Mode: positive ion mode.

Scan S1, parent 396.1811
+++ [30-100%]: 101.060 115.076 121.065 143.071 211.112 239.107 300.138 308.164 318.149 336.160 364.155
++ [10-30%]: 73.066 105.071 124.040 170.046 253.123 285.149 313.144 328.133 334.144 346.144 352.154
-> Likely calcium adduct ion: CaC16H35NO5Cl+. RT 410 s.

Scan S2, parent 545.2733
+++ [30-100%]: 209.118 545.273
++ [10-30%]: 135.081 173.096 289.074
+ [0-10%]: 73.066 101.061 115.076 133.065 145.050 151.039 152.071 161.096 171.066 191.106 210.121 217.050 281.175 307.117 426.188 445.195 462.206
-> By mass alone: 101.061 C5H9O2+, 73.066 C4H9O+. RT 409 s.

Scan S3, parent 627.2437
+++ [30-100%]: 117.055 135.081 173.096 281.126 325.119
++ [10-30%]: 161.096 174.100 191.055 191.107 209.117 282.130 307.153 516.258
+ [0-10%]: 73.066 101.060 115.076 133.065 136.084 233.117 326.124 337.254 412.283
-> By mass alone: 117.055 C5H9O3+, 101.060 C5H9O2+, 73.066 C4H9O+. RT 415 s.

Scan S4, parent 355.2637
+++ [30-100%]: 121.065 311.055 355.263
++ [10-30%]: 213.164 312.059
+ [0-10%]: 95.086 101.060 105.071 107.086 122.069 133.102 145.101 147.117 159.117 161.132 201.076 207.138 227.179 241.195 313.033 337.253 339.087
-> Ion C24H35O2+, likely [M+H-2H2O]+ of C24H38O4; structure open. RT 409 s.
Peak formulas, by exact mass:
- 355.263 = C24H35O2+ precursor
- 337.253 = C24H33O+ (H2O lost)
- 241.195 = C18H25+ (C6H10O2 lost)
- 227.179 = C17H23+ (C7H12O2 lost)
- 213.164 = C16H21+ (C8H14O2 lost)
- 207.138 = C13H19O2+ (C11H16 lost)
- 161.132 = C12H17+ (C12H18O2 lost)
- 159.117 = C12H15+ (C12H20O2 lost)
- 147.117 = C11H15+
- 145.101 = C11H13+
- 133.102 = C10H13+
- 107.086 = C8H11+
- 105.071 = C8H9+
- 101.060 = C5H9O2+
- 95.086 = C7H11+

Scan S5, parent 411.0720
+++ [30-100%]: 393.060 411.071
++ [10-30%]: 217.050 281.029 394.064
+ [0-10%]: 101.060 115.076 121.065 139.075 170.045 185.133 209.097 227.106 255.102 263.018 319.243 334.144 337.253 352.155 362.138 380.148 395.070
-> Ranked ion formulas (unconfirmed): C18H15F3N2O4P+ (score 0.53, explains 59%); C21H15O9+ (score 0.47, explains 54%). If right, neutral C18H14F3N2O4P, [M+H]+. RT 405 s.

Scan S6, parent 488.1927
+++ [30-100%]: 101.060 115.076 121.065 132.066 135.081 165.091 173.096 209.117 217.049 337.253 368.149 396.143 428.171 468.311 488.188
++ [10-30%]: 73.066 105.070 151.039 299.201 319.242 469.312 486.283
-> Ranked ion formulas (unconfirmed): C26H34NO4S2+ (score 0.42, explains 91%); C25H30NO9+ (score 0.25, explains 81%). By mass alone: 132.066 C5H10NO3+, 115.076 C6H11O2+, 105.070 C8H9+, 101.060 C5H9O2+, 73.066 C4H9O+. RT 400 s.

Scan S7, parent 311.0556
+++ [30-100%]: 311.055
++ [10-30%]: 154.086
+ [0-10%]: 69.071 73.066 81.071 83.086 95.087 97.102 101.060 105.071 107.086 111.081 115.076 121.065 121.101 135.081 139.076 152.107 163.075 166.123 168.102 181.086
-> By mass alone: 115.076 C6H11O2+, 107.086 C8H11+, 105.071 C8H9+, 101.060 C5H9O2+, 97.102 C7H13+, 95.087 C7H11+, 83.086 C6H11+, 81.071 C6H9+, 73.066 C4H9O+, 69.071 C5H9+. RT 407 s.

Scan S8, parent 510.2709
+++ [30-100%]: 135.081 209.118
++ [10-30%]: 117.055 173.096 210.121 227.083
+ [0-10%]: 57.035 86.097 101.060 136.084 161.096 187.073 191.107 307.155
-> Ion C26H40NO9+, likely [M+NH4]+ of C26H36O9; structure open. Likely class: Benzene and substituted derivatives. RT 403 s.
Peak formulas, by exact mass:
- 307.155 = C17H23O5+
- 209.118 = C12H17O3+
- 191.107 = C12H15O2+
- 173.096 = C12H13O+
- 117.055 = C5H9O3+

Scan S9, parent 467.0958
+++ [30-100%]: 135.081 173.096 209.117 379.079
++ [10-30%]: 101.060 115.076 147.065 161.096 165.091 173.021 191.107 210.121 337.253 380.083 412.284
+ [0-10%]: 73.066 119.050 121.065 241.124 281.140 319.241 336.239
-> By mass alone: 115.076 C6H11O2+, 101.060 C5H9O2+. RT 404 s.

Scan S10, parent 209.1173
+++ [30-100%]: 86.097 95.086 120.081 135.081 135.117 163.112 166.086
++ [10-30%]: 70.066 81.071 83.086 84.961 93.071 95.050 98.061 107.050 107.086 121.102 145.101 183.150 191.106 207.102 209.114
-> Mass differences fit H2O to 191.106, CH2O2 to 163.112, CH2O2 + H2O to 145.101, C2H2O3 to 135.117. By mass alone: 145.101 C11H13+, 135.117 C10H15+, 121.102 C9H13+, 107.086 C8H11+, 107.050 C7H7O+, 95.086 C7H11+, 95.050 C6H7O+, 93.071 C7H9+, 86.097 C5H12N+, 83.086 C6H11+, 81.071 C6H9+, 70.066 C4H8N+. RT 403 s.

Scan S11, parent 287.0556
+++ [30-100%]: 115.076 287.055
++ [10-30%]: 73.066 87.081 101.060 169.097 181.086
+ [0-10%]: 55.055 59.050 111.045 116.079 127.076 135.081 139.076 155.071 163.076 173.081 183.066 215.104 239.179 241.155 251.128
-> Ranked ion formulas (unconfirmed): C15H11O6+ (score 0.51, explains 64%). If right, neutral C15H10O6, [M+H]+. By mass alone: 101.060 C5H9O2+, 87.081 C5H11O+, 73.066 C4H9O+. RT 408 s.

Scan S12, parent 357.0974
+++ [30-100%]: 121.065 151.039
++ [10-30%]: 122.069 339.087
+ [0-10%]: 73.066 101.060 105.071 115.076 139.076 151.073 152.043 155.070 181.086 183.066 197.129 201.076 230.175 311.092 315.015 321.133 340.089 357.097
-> Mass differences fit H2O to 339.087. By mass alone: 115.076 C6H11O2+, 105.071 C8H9+, 101.060 C5H9O2+. RT 404 s.

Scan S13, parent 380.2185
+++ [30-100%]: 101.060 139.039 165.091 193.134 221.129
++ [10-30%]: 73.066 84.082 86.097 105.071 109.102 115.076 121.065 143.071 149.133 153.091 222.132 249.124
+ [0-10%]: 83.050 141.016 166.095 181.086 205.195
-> Ranked ion formulas (unconfirmed): C19H30N3O5+ (score 0.34, explains 93%). By mass alone: 149.133 C11H17+, 115.076 C6H11O2+, 109.102 C8H13+, 105.071 C8H9+, 101.060 C5H9O2+, 86.097 C5H12N+, 84.082 C5H10N+, 83.050 C5H7O+, 73.066 C4H9O+. RT 405 s.

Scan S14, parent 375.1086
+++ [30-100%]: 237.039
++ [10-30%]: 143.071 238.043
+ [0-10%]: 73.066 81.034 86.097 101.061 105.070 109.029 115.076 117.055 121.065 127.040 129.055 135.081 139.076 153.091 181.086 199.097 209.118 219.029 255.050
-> Ranked ion formulas (unconfirmed): C19H19O8+ (score 0.85, explains 97%). If right, neutral C19H18O8, [M+H]+. Under C19H19O8+: fragments: 255.050 C11H11O7+, 237.039 C11H9O6+, 181.086 C10H13O3+, 143.071 C7H11O3+, 115.076 C6H11O2+, 101.061 C5H9O2+, 73.066 C4H9O+. RT 400 s.

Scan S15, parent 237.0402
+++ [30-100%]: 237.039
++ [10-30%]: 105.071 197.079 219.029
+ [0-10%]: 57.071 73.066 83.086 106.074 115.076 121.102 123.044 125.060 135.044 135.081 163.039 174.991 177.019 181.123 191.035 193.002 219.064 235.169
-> Mass differences fit CH2O2 to 191.035, C2H4O2 to 177.019. RT 399 s.

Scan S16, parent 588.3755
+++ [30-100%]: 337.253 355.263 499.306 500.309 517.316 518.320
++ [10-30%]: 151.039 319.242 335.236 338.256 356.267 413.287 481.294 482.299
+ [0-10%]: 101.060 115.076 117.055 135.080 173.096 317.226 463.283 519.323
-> Tentatively CC(CCC(=O)OCC(=O)C(O)C(O)C(O)CO)C1CCC2C3C(O)CC4CC(O)CCC4(C)C3CC(O)C12C (C30H50O10, [M+NH4]+). RT 404 s.

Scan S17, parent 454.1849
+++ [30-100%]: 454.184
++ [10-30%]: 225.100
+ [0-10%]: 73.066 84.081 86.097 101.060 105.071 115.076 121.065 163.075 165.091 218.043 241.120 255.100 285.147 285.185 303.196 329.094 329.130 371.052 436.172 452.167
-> By mass alone: 115.076 C6H11O2+, 105.071 C8H9+, 101.060 C5H9O2+, 86.097 C5H12N+, 84.081 C5H10N+, 73.066 C4H9O+. RT 407 s.

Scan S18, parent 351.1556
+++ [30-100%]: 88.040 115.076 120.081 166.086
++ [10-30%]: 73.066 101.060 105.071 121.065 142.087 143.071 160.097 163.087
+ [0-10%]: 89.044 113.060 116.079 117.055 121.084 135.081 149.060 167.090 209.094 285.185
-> Ranked ion formulas (unconfirmed): C17H23N2O6+ (score 0.22, explains 89%). By mass alone: 120.081 C8H10N+, 115.076 C6H11O2+, 105.071 C8H9+, 101.060 C5H9O2+, 88.040 C3H6NO2+, 73.066 C4H9O+. RT 404 s.

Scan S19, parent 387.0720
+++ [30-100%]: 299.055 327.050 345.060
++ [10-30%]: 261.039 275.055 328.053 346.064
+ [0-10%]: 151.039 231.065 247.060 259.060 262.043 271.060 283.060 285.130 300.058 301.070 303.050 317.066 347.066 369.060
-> Ion C19H15O9+, likely [M+H]+ of C19H14O9; structure open. RT 407 s.
Peak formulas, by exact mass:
- 369.060 = C19H13O8+ (H2O lost)
- 345.060 = C17H13O8+ (C2H2O lost)
- 327.050 = C17H11O7+ (C2H4O2 lost)
- 317.066 = C16H13O7+ (C3H2O2 lost)
- 299.055 = C16H11O6+ (C3H4O3 lost)
- 283.060 = C16H11O5+ (C3H4O4 lost)
- 275.055 = C14H11O6+ (C5H4O3 lost)
- 271.060 = C15H11O5+ (C4H4O4 lost)
- 261.039 = C13H9O6+ (C6H6O3 lost)
- 259.060 = C14H11O5+ (C5H4O4 lost)

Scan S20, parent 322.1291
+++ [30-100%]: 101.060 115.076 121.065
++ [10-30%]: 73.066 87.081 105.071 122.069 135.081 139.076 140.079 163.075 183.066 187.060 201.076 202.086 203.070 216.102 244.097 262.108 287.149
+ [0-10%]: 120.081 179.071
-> Ranked ion formulas (unconfirmed): C16H20NO6+ (score 0.66, explains 87%). Under C16H20NO6+: fragments: 262.108 C14H16NO4+, 244.097 C14H14NO3+, 216.102 C13H14NO2+, 203.070 C12H11O3+, 202.086 C12H12NO2+, 201.076 C9H13O5+, 187.060 C8H11O5+, 183.066 C9H11O4+, 179.071 C10H11O3+, 163.075 C10H11O2+, 139.076 C8H11O2+, 120.081 C8H10N+, 115.076 C6H11O2+, 105.071 C8H9+, 101.060 C5H9O2+, 87.081 C5H11O+, 73.066 C4H9O+. RT 405 s.

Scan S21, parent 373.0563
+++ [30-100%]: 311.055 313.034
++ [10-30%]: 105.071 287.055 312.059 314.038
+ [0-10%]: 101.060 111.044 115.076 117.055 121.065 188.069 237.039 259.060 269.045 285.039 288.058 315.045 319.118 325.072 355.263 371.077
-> Ranked ion formulas (unconfirmed): C18H13O9+ (score 0.60, explains 74%). Under C18H13O9+: assigned ions: 313.034 C16H9O7+, 311.055 C17H11O6+, 287.055 C15H11O6+, 269.045 C15H9O5+. RT 407 s.

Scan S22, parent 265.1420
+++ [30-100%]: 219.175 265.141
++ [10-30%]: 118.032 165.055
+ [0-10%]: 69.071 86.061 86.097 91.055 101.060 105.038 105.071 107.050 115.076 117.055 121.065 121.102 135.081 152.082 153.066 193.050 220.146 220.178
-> By mass alone: 152.082 C7H10N3O+, 115.076 C6H11O2+, 86.061 C4H8NO+. RT 400 s.

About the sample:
Source: Fusarium fujikuroi
MS platform: Q Exactive
Run details: material: culture extract; medium: low-nitrogen ICI medium (6 mM NH4NO3); treatment: conditioned medium of R. solanacearum GMI1000 (ralsolamycin producer)
Data set: Fusarium
Tags: Co-Culture 10% ICI 100% ICI
